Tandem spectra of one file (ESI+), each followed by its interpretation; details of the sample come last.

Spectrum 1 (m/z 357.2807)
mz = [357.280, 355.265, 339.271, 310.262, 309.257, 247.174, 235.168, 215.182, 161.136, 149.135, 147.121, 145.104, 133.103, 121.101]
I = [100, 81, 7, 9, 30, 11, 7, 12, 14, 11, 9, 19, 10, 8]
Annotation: Tentative composition C24H37O2+. Retention time: 377 s.

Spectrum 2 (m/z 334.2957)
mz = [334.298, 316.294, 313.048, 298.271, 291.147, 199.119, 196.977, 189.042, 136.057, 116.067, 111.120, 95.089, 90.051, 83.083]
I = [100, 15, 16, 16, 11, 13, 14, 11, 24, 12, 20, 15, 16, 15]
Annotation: Tentative composition C18H40NO4+. A better scan would help confirm this. Much of the strong signal is not assigned to this ion. Retention time: 369 s.

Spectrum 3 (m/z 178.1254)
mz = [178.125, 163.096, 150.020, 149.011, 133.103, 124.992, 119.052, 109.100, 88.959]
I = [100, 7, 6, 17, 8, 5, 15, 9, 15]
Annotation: The ion is C11H16NO+. A better scan would help confirm this. Retention time: 366 s.

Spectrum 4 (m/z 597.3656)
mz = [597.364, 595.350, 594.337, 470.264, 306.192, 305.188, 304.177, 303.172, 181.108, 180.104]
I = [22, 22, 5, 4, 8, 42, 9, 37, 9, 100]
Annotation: Tentatively Stercobilinogen, CCC1C(=O)NC(Cc2[nH]c(Cc3[nH]c(CC4NC(=O)C(C)C4CC)c(C)c3CCC(=O)O)c(CCC(=O)O)c2C)C1C (C33H48N4O6, [M+H]+). Likely class: Tetrapyrroles and derivatives. Estimated probability 0.55. Retention time: 361 s.
Assigned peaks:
- 180.104: C10H14NO2+
- 303.172: C17H23N2O3+
- 305.188: C17H25N2O3+
- 470.264: C26H36N3O5+
- 597.364: C33H49N4O6+ (precursor)
Ranked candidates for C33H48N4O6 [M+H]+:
- 55% Stercobilinogen, CCC1C(=O)NC(Cc2[nH]c(Cc3[nH]c(CC4NC(=O)C(C)C4CC)c(C)c3CCC(=O)O)c(CCC(=O)O)c2C)C1C
- 45% other

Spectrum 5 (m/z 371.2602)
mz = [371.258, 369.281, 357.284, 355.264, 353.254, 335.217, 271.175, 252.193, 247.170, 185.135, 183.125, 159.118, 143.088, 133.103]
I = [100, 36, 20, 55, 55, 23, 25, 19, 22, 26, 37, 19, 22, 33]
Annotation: Tentative composition C24H35O3+. Retention time: 367 s.

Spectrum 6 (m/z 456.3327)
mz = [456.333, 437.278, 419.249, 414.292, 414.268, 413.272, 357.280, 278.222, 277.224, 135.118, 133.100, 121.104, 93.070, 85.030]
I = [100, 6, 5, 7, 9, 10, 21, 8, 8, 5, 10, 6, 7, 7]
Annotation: Tentative composition C25H46NO6+. A better scan would help confirm this. Retention time: 361 s.

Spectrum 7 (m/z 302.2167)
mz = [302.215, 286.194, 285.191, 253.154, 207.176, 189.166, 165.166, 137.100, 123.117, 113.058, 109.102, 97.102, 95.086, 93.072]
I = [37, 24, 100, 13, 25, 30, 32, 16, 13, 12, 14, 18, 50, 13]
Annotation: Tentative composition C16H32NO2S+. Estimated probability 0.57. Retention time: 359 s.
Assigned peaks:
- 93.072: C7H9+
- 95.086: C7H11+
- 97.102: C7H13+
- 109.102: C8H13+
- 123.117: C9H15+
- 165.166: C12H21+
- 207.176: C14H23O+
- 285.191: C16H29O2S+
- 302.215: C16H32NO2S+ (precursor)

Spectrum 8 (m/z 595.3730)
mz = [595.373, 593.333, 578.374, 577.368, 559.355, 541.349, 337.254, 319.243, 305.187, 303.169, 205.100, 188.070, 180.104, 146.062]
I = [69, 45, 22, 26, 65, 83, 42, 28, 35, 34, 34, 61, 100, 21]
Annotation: Likely Trp-CA, CC(CCC(=O)NC(Cc1c[nH]c2ccccc12)C(=O)O)C1CCC2C3C(O)CC4CC(O)CCC4(C)C3CC(O)C12C or a close isomer (C35H50N2O6, [M+H]+). Likely class: Steroids and steroid derivatives. A better scan would help confirm this. Estimated probability 0.75. Retention time: 366 s.
Assigned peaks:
- 146.062: C9H8NO+
- 180.104: C10H14NO2+
- 205.100: C11H13N2O2+
- 305.187: C17H25N2O3+
- 541.349: C35H45N2O3+
- 559.355: C35H47N2O4+
- 577.368: C35H49N2O5+
- 595.373: C35H51N2O6+ (precursor)
Ranked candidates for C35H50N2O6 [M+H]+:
- 26% Trp-CA, CC(CCC(=O)NC(Cc1c[nH]c2ccccc12)C(=O)O)C1CCC2C3C(O)CC4CC(O)CCC4(C)C3CC(O)C12C
- 3% CC(CCC(=O)n1cc(CC(N)C(=O)O)c2ccccc21)C1CCC2C3C(O)CC4CC(O)CCC4(C)C3CC(O)C12C
- 71% other

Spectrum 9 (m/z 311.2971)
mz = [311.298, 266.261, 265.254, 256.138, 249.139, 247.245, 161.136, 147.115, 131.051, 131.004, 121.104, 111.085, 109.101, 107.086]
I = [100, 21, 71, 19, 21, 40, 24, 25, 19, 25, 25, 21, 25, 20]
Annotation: C20H39O2+; most likely C20H38O2 as [M+H]+. No structure assigned. Much of the strong signal is not assigned to this ion. Retention time: 364 s.

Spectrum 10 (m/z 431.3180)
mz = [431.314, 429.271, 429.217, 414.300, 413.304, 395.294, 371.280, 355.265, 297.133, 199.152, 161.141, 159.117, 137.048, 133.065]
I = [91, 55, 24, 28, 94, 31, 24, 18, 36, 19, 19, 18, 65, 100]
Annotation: Tentative composition C27H43O4+. Much of the strong signal is not assigned to this ion. Retention time: 364 s.

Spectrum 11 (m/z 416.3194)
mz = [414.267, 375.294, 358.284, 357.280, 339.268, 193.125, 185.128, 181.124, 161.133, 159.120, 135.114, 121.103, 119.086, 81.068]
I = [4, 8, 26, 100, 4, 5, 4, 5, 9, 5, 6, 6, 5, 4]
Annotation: The ion is C26H42NO3+. A better scan would help confirm this. Estimated probability 0.95. Retention time: 370 s.
Assigned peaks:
- 119.086: C9H11+
- 121.103: C9H13+
- 161.133: C12H17+
- 181.124: C11H17O2+
- 193.125: C12H17O2+
- 339.268: C24H35O+
- 357.280: C24H37O2+
- 375.294: C24H39O3+

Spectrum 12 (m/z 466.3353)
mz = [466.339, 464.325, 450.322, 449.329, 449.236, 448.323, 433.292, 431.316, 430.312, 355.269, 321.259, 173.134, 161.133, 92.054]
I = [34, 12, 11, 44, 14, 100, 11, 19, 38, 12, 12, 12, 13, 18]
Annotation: Tentative composition C27H48NO3S+. A better scan would help confirm this. Estimated probability 0.72. Retention time: 381 s.
Assigned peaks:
- 92.054: C3H10NS+
- 161.133: C12H17+
- 173.134: C13H17+
- 430.312: C27H44NOS+
- 448.323: C27H46NO2S+
- 466.339: C27H48NO3S+ (precursor)

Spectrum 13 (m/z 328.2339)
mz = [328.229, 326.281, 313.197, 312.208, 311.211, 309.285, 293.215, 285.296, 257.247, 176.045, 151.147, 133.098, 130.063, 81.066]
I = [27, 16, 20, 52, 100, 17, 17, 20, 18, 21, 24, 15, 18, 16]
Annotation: Formula: undetermined. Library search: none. Retention time: 373 s.

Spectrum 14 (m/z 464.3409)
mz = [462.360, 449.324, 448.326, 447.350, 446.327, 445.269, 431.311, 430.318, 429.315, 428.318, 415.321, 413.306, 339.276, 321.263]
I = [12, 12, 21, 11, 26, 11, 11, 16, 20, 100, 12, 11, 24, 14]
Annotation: Tentative composition C27H46NO5+. Likely class: Steroids and steroid derivatives. Estimated probability 0.83. Retention time: 368 s.
Assigned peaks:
- 428.318: C27H42NO3+
- 446.327: C27H44NO4+

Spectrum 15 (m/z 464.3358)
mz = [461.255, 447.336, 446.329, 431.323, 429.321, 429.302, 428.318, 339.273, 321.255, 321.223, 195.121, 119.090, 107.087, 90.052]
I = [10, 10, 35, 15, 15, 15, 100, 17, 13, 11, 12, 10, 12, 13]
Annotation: Tentative composition C27H46NO5+. Likely class: Steroids and steroid derivatives. Estimated probability 0.83. Retention time: 370 s.
Assigned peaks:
- 107.087: C8H11+
- 339.273: C24H35O+
- 428.318: C27H42NO3+
- 429.302: C27H41O4+
- 446.329: C27H44NO4+
Ranked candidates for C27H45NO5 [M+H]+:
- 9% Sarcoursodeoxycholic acid, CC(CCC(=O)N(C)CC(=O)O)C1CCC2C3C(O)CC4CC(O)CCC4(C)C3CCC12C
- 6% CNCC(=O)C1CC(O)CC2CC(O)C3C4CCC(C(C)CCC(=O)O)C4(C)CCC3C21C
- 5% CC(CCC(=O)NCCC(=O)O)C1CCC2C3CC(O)C4CC(O)CCC4(C)C3CCC12C (in silico)
- 3% CC(CCC(=O)N(C)CC(=O)O)C1CCC2C3CC(O)C4CC(O)CCC4(C)C3CCC12C (in silico)
- 77% other

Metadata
Sample origin: Mus musculus
MS platform: maXis
Preparation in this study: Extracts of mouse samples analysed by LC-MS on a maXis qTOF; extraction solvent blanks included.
Genotype: Cd8a knockout
Model: MUP-uPA
Dataset: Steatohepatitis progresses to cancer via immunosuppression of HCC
